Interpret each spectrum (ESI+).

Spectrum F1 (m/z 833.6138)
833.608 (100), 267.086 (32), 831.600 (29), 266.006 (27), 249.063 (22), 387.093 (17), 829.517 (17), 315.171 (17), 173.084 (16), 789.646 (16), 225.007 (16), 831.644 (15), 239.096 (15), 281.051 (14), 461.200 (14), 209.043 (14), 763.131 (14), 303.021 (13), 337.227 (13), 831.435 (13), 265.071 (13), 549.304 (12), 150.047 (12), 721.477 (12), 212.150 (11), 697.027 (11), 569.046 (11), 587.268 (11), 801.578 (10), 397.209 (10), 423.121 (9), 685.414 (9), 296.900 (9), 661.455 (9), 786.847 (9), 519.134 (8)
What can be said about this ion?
Formula: undetermined. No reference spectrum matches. Eluted at 10.9 min.

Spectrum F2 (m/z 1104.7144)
682.633 (100, C42H84NO5+), 683.639 (58), 684.637 (22), 664.627 (14), 226.950 (9), 680.646 (9), 300.302 (6), 216.919 (4), 681.658 (4)
Best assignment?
[M+H]+ of C54H106NO19P; a weak lead is MIPC-D (C24), CCCCCCCCCCCCCCCCCCCCCC(O)C(O)C(=O)NC(COP(=O)(O)OC1C(O)C(O)C(O)C(O)C1OC1OC(CO)C(O)C(O)C1O)C(O)C(O)CCCCCCCCCCCCCC or something close to it. Eluted at 12.3 min.
Structure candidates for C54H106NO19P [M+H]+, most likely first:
MIPC-D (C24), CCCCCCCCCCCCCCCCCCCCCC(O)C(O)C(=O)NC(COP(=O)(O)OC1C(O)C(O)C(O)C(O)C1OC1OC(CO)C(O)C(O)C1O)C(O)C(O)CCCCCCCCCCCCCC 20%
other 80%

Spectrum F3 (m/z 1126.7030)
445.072 (100), 1126.708 (53), 283.017 (25), 573.222 (19), 446.078 (18), 704.614 (17), 549.490 (15), 705.609 (14), 964.657 (14), 965.620 (12), 216.919 (9), 680.712 (9), 966.664 (8), 325.274 (8, C20H37O3+), 453.759 (7), 965.673 (7), 456.244 (7), 705.719 (7), 1124.702 (7), 550.505 (6), 823.449 (6), 246.932 (6), 565.496 (6), 294.938 (6, CH4NaO16+), 882.857 (6), 965.565 (6), 354.889 (6), 311.255 (6, C17H36NaO3+), 299.267 (6), 430.072 (6), 601.197 (6), 412.852 (6), 790.560 (6), 419.796 (5), 564.492 (5), 854.631 (5)
What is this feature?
[M+Na]+ of C54H106NO19P; a weak lead is MIPC-D (C24), CCCCCCCCCCCCCCCCCCCCCC(O)C(O)C(=O)NC(COP(=O)(O)OC1C(O)C(O)C(O)C(O)C1OC1OC(CO)C(O)C(O)C1O)C(O)C(O)CCCCCCCCCCCCCC or something close to it. Another ion of the same compound would help confirm this. Eluted at 12.3 min.

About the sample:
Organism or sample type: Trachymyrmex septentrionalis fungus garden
MS platform: maXis
Study design: Fungus garden extracts from Trachymyrmex septentrionalis ant colonies were profiled by LC-MS/MS to test an ion identity networking workflow. The design is observational across colonies, with methanol blanks and a standard mix.
Sample: material: fungus garden; extract: dichloromethane-methanol 2:1; method: reverse phase C18, ESI positive, maXis Q-TOF; latitude and longitude as deposited: 30.34 N, 84.25 W
Study: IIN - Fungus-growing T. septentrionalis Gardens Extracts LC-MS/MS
